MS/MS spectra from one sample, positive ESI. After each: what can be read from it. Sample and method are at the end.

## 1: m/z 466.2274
69.0339:100[C4H5O+] 70.0655:8 81.0702:8[C6H9+] 86.0967:10 87.0443:18[C4H7O2+] 98.9841:17 110.0714:9 139.0505:11 155.0704:37[C8H11O3+] 156.0112:17 156.0768:19 159.1171:9[C12H15+] 173.0814:11[C8H13O4+] 259.1165:11[C12H19O6+]
Which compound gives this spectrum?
Tentatively CC(O)CC(=O)OC(C)CC(=O)OC(C)CC(=O)OC(C)CC(=O)OC(C)CC(=O)O (C20H32O11, [M+NH4]+). A better scan would help confirm this. (p = 0.51). Retention time: 222 s.
Chance of each structure for C20H32O11 [M+NH4]+: CC(O)CC(=O)OC(C)CC(=O)OC(C)CC(=O)OC(C)CC(=O)OC(C)CC(=O)O (51%) | something else (49%)

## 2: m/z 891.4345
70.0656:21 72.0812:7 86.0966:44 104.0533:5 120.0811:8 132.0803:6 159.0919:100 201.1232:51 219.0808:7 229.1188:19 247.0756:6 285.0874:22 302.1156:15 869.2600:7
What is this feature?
Small ions: 159.0919 C10H11N2+, 132.0803 C9H10N+, 86.0966 C5H12N+, 72.0812 C4H10N+, 70.0656 C4H8N+. Possible markers: 159.0919 (tryptophan immonium), 86.0966 (leucine or isoleucine immonium), 70.0656 (proline immonium). Retention time: 221 s.

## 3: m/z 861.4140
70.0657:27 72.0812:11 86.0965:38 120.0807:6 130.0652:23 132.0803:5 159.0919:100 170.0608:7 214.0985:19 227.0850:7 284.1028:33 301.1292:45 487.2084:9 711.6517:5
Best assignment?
Small ions: 159.0919 C10H11N2+, 132.0803 C9H10N+, 130.0652 C9H8N+, 86.0965 C5H12N+, 72.0812 C4H10N+, 70.0657 C4H8N+. Possible markers: 159.0919 (tryptophan immonium), 130.0652 (indole methylene), 86.0965 (leucine or isoleucine immonium). Retention time: 221 s.

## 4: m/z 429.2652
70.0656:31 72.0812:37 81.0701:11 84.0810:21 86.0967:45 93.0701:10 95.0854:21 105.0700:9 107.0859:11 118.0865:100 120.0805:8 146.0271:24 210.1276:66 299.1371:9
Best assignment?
Small ions: 118.0865 C5H12NO2+, 107.0859 C8H11+, 105.0700 C8H9+, 95.0854 C7H11+, 93.0701 C7H9+, 86.0967 C5H12N+, 84.0810 C5H10N+, 81.0701 C6H9+, 72.0812 C4H10N+, 70.0656 C4H8N+. Possible markers: 86.0967 (leucine or isoleucine immonium), 84.0810 (lysine or pipecolate immonium), 70.0656 (proline immonium). Retention time: 217 s.

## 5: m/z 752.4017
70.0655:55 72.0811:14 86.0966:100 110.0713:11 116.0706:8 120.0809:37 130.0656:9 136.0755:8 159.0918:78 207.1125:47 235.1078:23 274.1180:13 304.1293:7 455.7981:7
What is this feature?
Small ions: 159.0918 C10H11N2+, 130.0656 C9H8N+, 116.0706 C5H10NO2+, 110.0713 C5H8N3+, 86.0966 C5H12N+, 72.0811 C4H10N+, 70.0655 C4H8N+. Possible markers: 159.0918 (tryptophan immonium), 86.0966 (leucine or isoleucine immonium), 70.0655 (proline immonium). Retention time: 212 s.

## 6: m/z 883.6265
159.1170:10[C12H15+] 173.1326:16[C13H17+] 175.1484:13[C13H19+] 187.1489:15[C14H19+] 189.1642:10[C14H21+] 199.1483:10[C15H19+] 201.1636:11[C15H21+] 233.1552:18[C15H21O2+] 337.2527:11[C24H33O+] 355.2633:100[C24H35O2+] 356.2688:20 373.2741:30[C24H37O3+] 439.3197:10 457.3310:13[C29H45O4+]
Which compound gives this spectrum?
A weak lead: CAR 17:2;O2, C24H43NO6, [2M+H]+. This ion alone may not settle the call. (p = 0.64). Retention time: 260 s.

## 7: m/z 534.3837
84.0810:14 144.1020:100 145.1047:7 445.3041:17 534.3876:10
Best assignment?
Small ions: 84.0810 C5H10N+. Candidate ion formulas, none certain: C28H56NO6S+ (score 0.14, explains 77%). Retention time: 248 s.

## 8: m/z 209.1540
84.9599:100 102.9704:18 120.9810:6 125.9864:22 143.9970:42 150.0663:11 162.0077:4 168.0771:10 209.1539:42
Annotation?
Tentative composition C13H21O2+. This ion alone may not settle the call. Much of the strong signal is not assigned to this ion. Retention time: 269 s.

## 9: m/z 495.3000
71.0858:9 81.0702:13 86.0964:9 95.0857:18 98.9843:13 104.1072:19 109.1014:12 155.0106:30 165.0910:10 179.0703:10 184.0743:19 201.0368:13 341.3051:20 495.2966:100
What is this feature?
Small ions: 109.1014 C8H13+, 104.1072 C5H14NO+, 95.0857 C7H11+, 86.0964 C5H12N+, 81.0702 C6H9+, 71.0858 C5H11+. Possible markers: 104.1072 (choline). Retention time: 304 s.

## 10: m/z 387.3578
72.0811:53[C4H10N+] 81.0702:31[C6H9+] 89.0599:21 95.0858:42[C7H11+] 109.1011:28[C8H13+] 123.1171:16[C9H15+] 237.1854:20 289.2540:18 307.2626:39 352.3216:98[C22H42NO2+ (H2O + NH3 lost)] 353.3239:28 369.3478:100[C22H45N2O2+ (H2O lost)] 370.3537:26 387.3592:86[C22H47N2O3+ (precursor)]
Annotation?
Ion C22H47N2O3+, likely [M+H]+ of C22H46N2O3; structure open. A better scan would help confirm this. (p = 0.88). Retention time: 274 s.

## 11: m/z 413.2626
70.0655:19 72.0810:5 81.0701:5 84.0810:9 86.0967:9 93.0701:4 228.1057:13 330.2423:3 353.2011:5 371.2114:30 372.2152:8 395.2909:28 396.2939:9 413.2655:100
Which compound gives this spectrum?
Small ions: 93.0701 C7H9+, 86.0967 C5H12N+, 84.0810 C5H10N+, 81.0701 C6H9+, 72.0810 C4H10N+, 70.0655 C4H8N+. Possible markers: 86.0967 (leucine or isoleucine immonium), 84.0810 (lysine or pipecolate immonium), 70.0655 (proline immonium). Retention time: 225 s.

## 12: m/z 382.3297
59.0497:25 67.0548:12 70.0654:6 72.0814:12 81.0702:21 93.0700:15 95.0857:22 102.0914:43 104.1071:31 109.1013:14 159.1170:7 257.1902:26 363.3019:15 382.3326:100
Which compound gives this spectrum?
Small ions: 159.1170 C12H15+, 109.1013 C8H13+, 104.1071 C5H14NO+, 95.0857 C7H11+, 93.0700 C7H9+, 81.0702 C6H9+, 72.0814 C4H10N+, 70.0654 C4H8N+, 67.0548 C5H7+, 59.0497 C3H7O+. Possible markers: 104.1071 (choline). Candidate ion formulas, none certain: C23H44NO3+ (score 0.29, explains 84%). Retention time: 289 s.

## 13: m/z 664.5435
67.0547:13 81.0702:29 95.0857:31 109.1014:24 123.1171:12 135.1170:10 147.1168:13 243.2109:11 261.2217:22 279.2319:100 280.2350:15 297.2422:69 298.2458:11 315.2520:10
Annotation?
Small ions: 147.1168 C11H15+, 135.1170 C10H15+, 123.1171 C9H15+, 109.1014 C8H13+, 95.0857 C7H11+, 81.0702 C6H9+, 67.0547 C5H7+. Retention time: 297 s.

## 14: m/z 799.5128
85.0286:8[C4H5O2+] 175.0603:13[C7H11O5+] 411.2510:100 412.2546:22
What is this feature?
Tentative composition C48H72NaO8+. (p = 0.77). Retention time: 290 s.

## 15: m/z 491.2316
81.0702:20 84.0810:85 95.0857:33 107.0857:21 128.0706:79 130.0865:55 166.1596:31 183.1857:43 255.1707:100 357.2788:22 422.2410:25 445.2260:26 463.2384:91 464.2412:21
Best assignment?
Precursor loses CO to 463.2384, CH2O2 to 445.2260. Small ions: 166.1596 C11H20N+, 107.0857 C8H11+, 95.0857 C7H11+, 84.0810 C5H10N+, 81.0702 C6H9+. Possible markers: 84.0810 (lysine or pipecolate immonium). Candidate ion formulas, none certain: C32H31N2O3+ (score 0.32, explains 84%); C24H35N4O5S+ (score 0.10, explains 92%). Retention time: 254 s.

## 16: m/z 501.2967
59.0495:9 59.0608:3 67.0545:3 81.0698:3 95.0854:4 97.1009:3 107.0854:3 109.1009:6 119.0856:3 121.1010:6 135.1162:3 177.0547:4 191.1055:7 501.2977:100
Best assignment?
Small ions: 135.1162 C10H15+, 121.1010 C9H13+, 119.0856 C9H11+, 109.1009 C8H13+, 107.0854 C8H11+, 97.1009 C7H13+, 95.0854 C7H11+, 81.0698 C6H9+, 67.0545 C5H7+, 59.0608 C2H7N2+, 59.0495 C3H7O+. Retention time: 308 s.

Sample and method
Species: Mus musculus
Acquired on: Q Exactive
Sample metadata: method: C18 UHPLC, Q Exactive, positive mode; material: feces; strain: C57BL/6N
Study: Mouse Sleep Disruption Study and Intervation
